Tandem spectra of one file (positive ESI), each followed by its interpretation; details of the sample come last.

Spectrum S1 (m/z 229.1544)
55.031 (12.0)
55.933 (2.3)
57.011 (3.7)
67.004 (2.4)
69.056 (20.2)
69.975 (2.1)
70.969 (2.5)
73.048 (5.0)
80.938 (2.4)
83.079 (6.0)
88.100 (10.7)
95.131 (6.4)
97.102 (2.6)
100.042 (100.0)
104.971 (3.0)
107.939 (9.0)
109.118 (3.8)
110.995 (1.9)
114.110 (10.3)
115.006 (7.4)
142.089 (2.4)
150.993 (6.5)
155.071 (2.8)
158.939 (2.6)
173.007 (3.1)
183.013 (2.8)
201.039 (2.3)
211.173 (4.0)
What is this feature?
Tentative composition C11H21N2O3+. A better scan would help confirm this. Some main peaks are unassigned, so the spectrum may be mixed. It comes off at 39.2 min.

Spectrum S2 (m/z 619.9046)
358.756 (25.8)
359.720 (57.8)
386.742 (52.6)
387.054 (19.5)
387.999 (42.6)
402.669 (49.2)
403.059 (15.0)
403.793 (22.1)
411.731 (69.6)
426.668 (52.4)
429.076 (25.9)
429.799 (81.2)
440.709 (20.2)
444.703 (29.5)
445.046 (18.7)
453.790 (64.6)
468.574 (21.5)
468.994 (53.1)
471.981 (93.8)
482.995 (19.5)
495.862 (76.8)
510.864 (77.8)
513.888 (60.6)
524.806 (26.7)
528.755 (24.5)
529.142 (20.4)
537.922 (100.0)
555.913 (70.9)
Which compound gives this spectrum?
Likely inorganic or metal-containing ion. Estimated probability 0.65. It comes off at 39.2 min.

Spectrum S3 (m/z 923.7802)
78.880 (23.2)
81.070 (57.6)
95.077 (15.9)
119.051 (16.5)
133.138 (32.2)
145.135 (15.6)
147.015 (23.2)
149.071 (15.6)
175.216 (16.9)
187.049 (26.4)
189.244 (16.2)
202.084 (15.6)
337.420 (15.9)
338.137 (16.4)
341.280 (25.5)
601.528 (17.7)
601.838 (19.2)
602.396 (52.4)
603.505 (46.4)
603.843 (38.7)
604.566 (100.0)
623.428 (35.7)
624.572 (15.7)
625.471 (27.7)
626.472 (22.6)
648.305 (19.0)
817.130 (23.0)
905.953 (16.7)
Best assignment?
Tentative composition C58H103N2O6+. Another ion of the same compound would help confirm this. It comes off at 39.2 min.

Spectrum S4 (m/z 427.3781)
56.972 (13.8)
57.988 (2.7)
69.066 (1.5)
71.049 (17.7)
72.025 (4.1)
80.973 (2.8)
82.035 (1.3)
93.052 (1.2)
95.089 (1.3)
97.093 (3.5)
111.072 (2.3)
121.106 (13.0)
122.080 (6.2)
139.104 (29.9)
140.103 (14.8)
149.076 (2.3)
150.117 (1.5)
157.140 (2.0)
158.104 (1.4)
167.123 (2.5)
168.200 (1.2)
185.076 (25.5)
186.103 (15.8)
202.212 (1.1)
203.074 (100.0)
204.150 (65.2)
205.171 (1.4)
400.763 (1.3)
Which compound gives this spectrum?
The ion is C26H51O4+. A better scan would help confirm this. Some main peaks are unassigned, so the spectrum may be mixed. It comes off at 39.2 min.

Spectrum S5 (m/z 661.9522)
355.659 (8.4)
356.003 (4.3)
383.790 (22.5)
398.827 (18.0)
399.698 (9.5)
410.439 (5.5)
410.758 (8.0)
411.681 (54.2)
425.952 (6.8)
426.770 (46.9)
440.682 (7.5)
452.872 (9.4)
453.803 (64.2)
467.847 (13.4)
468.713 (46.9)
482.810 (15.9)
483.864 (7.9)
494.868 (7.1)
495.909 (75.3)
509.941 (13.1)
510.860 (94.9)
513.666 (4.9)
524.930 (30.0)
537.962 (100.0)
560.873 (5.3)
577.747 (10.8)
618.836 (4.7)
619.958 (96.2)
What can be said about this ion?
Likely inorganic or metal-containing ion. Estimated probability 0.65. It comes off at 39.2 min.

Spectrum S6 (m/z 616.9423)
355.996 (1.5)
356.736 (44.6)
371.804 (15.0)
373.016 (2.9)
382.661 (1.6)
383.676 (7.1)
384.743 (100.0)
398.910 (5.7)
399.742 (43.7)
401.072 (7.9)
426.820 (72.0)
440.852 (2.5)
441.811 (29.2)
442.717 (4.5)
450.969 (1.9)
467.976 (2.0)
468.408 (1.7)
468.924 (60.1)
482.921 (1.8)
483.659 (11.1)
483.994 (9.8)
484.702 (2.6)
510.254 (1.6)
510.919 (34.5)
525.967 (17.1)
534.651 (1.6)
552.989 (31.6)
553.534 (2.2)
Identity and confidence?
Likely inorganic or metal-containing ion. Estimated probability 0.65. It comes off at 39.2 min.

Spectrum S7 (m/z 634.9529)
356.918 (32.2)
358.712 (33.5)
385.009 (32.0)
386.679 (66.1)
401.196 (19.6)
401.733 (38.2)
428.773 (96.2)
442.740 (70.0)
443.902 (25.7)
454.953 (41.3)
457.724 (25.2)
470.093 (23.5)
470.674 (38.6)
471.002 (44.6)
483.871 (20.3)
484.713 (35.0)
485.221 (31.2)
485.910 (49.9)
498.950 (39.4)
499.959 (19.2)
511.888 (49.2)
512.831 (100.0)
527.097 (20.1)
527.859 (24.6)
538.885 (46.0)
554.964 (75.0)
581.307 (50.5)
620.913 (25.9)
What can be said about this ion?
Likely inorganic or metal-containing ion. Estimated probability 0.65. It comes off at 39.2 min.

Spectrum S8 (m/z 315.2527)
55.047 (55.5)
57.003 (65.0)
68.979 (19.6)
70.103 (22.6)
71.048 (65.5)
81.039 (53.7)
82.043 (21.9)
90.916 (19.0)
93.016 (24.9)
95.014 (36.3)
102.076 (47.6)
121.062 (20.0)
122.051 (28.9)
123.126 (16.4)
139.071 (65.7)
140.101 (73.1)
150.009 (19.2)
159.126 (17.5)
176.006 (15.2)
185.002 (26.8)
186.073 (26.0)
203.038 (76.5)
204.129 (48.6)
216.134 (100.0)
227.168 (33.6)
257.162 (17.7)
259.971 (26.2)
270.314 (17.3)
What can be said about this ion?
Tentative composition C18H35O4+. Some main peaks are unassigned, so the spectrum may be mixed. It comes off at 39.2 min.

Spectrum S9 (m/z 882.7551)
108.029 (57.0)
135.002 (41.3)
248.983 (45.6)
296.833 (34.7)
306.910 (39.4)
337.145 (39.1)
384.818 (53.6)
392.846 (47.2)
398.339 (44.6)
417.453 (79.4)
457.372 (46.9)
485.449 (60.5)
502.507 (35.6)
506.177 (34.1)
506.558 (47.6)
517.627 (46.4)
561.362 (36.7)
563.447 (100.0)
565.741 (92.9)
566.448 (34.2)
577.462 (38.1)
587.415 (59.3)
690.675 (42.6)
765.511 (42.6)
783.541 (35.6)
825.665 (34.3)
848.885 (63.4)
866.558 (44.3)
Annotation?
Tentative composition C56H100NO6+. Some main peaks are unassigned, so the spectrum may be mixed. It comes off at 39.2 min.

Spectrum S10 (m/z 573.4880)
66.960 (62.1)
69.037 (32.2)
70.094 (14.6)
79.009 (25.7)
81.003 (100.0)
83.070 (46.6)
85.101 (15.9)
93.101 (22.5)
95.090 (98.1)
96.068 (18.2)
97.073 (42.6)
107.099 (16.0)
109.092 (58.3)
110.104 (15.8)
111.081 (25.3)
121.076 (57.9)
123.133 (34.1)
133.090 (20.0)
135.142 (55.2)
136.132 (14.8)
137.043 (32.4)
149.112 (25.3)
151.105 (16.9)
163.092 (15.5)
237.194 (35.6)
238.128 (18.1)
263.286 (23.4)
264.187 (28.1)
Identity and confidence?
No confident formula. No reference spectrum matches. It comes off at 39.2 min.

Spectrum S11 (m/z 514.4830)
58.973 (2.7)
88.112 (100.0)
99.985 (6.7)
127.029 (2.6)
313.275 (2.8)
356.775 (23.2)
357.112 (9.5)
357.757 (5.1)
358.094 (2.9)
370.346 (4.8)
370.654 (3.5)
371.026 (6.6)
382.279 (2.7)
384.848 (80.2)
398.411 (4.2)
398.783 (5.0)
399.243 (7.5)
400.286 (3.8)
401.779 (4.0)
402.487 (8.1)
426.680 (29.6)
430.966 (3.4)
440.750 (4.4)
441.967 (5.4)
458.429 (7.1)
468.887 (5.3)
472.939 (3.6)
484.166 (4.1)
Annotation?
Tentative composition C31H64NO4+. Some main peaks are unassigned, so the spectrum may be mixed. It comes off at 39.2 min.

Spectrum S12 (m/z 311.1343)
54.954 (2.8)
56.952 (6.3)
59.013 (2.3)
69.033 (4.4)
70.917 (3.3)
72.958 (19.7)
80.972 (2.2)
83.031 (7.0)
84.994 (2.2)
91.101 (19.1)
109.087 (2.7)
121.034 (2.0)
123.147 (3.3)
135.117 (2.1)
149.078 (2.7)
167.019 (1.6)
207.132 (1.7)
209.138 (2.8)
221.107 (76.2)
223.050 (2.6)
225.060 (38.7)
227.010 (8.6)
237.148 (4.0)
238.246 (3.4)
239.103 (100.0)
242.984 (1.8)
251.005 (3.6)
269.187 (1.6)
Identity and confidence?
Likely siloxane background ion. A better scan would help confirm this. Estimated probability 0.93. It comes off at 39.2 min.

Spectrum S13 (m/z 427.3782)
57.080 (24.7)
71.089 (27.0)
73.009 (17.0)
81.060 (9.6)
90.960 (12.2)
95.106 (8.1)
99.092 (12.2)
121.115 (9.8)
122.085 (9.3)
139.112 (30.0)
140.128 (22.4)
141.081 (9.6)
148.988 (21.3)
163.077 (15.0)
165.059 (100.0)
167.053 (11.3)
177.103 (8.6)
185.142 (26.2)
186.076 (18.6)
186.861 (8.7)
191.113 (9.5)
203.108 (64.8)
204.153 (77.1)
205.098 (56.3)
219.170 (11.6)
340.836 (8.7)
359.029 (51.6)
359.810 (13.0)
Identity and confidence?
The ion is C26H51O4+. A better scan would help confirm this. Some main peaks are unassigned, so the spectrum may be mixed. It comes off at 39.2 min.

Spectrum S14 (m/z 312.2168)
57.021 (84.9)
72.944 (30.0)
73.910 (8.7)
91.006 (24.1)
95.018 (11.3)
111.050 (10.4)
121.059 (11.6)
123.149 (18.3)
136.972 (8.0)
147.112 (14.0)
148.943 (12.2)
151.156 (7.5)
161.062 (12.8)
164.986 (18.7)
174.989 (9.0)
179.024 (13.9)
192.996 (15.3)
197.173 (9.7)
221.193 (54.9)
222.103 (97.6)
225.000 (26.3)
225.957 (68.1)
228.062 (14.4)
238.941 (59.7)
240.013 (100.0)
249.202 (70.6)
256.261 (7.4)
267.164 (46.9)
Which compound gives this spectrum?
Tentative composition C17H30NO4+. Another ion of the same compound would help confirm this. Some main peaks are unassigned, so the spectrum may be mixed. It comes off at 39.2 min.

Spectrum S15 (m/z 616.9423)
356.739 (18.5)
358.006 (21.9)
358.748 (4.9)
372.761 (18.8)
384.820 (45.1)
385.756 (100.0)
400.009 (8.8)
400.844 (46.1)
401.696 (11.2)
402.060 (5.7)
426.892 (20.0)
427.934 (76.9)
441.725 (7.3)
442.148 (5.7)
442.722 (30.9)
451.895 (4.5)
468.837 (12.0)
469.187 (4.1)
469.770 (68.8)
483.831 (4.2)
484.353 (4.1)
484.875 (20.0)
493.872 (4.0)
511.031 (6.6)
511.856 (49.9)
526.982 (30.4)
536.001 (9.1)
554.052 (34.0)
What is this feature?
Likely inorganic or metal-containing ion. Estimated probability 0.65. It comes off at 39.2 min.

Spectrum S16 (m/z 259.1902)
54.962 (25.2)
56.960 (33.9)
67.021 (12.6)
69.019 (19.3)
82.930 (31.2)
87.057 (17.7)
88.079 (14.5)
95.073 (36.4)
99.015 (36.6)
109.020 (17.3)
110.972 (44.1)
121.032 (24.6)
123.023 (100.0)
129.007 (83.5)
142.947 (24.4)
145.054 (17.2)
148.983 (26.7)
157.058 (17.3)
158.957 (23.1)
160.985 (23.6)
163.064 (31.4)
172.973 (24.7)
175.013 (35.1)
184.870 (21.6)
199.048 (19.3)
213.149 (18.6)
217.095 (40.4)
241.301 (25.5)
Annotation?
Tentative composition C14H27O4+. Some main peaks are unassigned, so the spectrum may be mixed. It comes off at 39.2 min.

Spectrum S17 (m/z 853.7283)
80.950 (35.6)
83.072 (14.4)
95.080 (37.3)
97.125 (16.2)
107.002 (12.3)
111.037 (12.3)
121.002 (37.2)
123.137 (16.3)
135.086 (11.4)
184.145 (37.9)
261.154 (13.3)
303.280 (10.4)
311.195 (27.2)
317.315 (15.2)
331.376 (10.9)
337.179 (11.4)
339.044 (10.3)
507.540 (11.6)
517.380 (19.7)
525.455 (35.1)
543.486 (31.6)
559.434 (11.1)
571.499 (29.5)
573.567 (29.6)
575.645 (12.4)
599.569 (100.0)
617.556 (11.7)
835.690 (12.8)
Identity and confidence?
Tentative composition C55H97O6+. Another ion of the same compound would help confirm this. Some main peaks are unassigned, so the spectrum may be mixed. It comes off at 39.2 min.

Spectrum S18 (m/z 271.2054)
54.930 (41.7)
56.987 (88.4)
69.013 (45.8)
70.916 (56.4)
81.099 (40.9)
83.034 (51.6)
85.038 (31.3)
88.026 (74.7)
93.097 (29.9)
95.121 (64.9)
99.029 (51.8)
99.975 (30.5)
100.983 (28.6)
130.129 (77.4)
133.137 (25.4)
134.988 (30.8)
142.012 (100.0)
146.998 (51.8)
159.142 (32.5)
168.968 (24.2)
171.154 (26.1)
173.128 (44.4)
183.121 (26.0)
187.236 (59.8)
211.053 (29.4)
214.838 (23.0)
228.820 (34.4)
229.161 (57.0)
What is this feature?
No confident formula. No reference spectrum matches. It comes off at 39.2 min.

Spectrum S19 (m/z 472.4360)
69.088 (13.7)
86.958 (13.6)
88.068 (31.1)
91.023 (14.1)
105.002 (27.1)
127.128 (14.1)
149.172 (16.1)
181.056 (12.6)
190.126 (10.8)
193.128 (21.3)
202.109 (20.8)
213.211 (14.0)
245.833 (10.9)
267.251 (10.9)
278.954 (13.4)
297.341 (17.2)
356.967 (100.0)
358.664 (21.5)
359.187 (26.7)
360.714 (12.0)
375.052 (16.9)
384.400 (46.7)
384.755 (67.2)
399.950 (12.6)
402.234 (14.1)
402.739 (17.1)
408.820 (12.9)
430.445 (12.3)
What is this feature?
Tentative composition C28H58NO4+. A better scan would help confirm this. Some main peaks are unassigned, so the spectrum may be mixed. It comes off at 39.2 min.

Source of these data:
Organism: Homo sapiens
Acquired on: Orbitrap Eclipse
Preparation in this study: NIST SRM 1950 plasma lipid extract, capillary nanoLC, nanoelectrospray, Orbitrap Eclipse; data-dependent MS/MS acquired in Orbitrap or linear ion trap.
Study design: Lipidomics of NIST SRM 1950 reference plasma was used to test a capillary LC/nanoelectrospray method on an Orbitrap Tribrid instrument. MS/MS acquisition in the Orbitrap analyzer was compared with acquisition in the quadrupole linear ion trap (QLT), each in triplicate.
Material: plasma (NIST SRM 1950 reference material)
Method: MS/MS in quadrupole linear ion trap
Study: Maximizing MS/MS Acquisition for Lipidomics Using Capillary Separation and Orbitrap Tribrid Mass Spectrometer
